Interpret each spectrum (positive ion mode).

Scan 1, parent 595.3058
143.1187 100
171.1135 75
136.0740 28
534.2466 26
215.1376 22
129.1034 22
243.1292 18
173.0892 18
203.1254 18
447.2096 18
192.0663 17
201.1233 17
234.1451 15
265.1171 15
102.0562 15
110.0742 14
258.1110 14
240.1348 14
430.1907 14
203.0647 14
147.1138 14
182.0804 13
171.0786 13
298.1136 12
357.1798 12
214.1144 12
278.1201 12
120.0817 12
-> Low-mass fragments fit 143.1187 C7H15N2O+, 129.1034 C6H13N2O+, 120.0817 C8H10N+, 102.0562 C4H8NO2+. Formula: undetermined. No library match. RT = 3.2 min

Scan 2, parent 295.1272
120.0827 100
103.0541 51 C8H7+
234.1135 18 C13H16NO3+
121.0817 15
144.0782 12
105.0702 12 C8H9+
132.0817 12 C9H10N+
167.0592 11
123.0445 11 C7H7O2+
107.0504 10 C7H7O+
96.0451 10 C5H6NO+
170.0977 10 C12H12N+
91.0538 9 C7H7+
198.0876 9
130.0631 8
102.0585 8
87.0292 8
136.0598 8 C4H10NO4+
129.1035 7 C6H13N2O+
98.0582 7
162.0869 7
166.0670 7
129.0682 6
161.0791 6
115.0524 6
161.1096 6
110.0514 5
137.9841 5
-> Ion C14H19N2O5+, likely [M+H]+ of C14H18N2O5; structure open. Likely class: Carboxylic acids and derivatives. RT = 1.3 min.
Possible structures for C14H18N2O5 [M+H]+ (probability): NC(=O)CCC(NC(Cc1ccccc1)C(=O)O)C(=O)O 0.10; other 0.90

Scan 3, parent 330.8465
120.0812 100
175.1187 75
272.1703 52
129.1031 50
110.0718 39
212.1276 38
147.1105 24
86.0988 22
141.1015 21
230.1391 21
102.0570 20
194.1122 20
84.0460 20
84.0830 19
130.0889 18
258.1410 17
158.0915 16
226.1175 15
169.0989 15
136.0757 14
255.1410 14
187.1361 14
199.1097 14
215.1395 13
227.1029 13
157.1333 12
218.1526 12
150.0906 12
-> Low-mass fragments fit 129.1031 C6H13N2O+, 120.0812 C8H10N+. Formula: undetermined. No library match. RT = 2.6 min

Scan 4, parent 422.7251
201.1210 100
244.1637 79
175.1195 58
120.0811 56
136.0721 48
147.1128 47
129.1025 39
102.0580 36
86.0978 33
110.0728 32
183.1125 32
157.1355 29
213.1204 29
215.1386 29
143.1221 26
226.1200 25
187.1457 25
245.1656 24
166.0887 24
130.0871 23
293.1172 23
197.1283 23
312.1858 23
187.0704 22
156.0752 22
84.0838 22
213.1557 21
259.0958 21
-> Low-mass fragments fit 147.1128 C6H15N2O2+, 130.0871 C6H12NO2+, 120.0811 C8H10N+. Formula: undetermined. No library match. RT = 3.0 min

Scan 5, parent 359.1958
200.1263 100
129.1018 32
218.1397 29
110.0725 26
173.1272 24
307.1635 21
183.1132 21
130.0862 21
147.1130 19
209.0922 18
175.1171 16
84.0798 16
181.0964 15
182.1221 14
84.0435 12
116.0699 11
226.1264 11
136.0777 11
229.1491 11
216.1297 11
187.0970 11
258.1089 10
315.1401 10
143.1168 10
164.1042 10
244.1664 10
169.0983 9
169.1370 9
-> Best ion formula, uncertain: C20H27N2O4+. RT = 2.7 min

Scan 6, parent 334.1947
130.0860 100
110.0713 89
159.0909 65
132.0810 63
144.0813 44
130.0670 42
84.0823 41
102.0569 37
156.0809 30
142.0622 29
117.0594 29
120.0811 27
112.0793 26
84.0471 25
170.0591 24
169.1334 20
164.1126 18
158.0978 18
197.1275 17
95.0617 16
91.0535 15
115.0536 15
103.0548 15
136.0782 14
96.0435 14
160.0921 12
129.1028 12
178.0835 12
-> Low-mass fragments fit 156.0809 C11H10N+, 144.0813 C10H10N+, 132.0810 C9H10N+, 129.1028 C6H13N2O+, 120.0811 C8H10N+, 103.0548 C8H7+. Formula: undetermined. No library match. RT = 2.5 min

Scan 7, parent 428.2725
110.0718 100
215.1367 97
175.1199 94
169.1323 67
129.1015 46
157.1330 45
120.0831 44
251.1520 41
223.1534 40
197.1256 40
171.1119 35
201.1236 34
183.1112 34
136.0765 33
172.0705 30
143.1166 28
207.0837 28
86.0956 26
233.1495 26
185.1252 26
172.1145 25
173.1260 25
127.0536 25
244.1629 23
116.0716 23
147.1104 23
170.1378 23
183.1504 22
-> Low-mass fragments fit 136.0765 C8H10NO+, 116.0716 C5H10NO2+, 86.0956 C5H12N+. Formula: undetermined. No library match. RT = 3.3 min

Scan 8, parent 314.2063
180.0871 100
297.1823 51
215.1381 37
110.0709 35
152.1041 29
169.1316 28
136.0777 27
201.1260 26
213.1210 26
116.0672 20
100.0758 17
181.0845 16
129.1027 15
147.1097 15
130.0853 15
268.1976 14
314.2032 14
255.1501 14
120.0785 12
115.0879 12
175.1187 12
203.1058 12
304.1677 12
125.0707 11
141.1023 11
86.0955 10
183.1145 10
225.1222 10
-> Ion C15H28N3O4+, likely [M+H]+ of C15H27N3O4; structure open. RT = 2.4 min

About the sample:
Species: Mus musculus
MS platform: maXis 4G
Study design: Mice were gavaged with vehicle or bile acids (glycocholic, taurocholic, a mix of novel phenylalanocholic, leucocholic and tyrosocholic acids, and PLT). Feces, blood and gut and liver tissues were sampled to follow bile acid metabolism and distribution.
Sample: material: caecum; extract: methanol-water (7:3); treatment: glycocholic acid gavage
Title: Bile acids gavage experiment
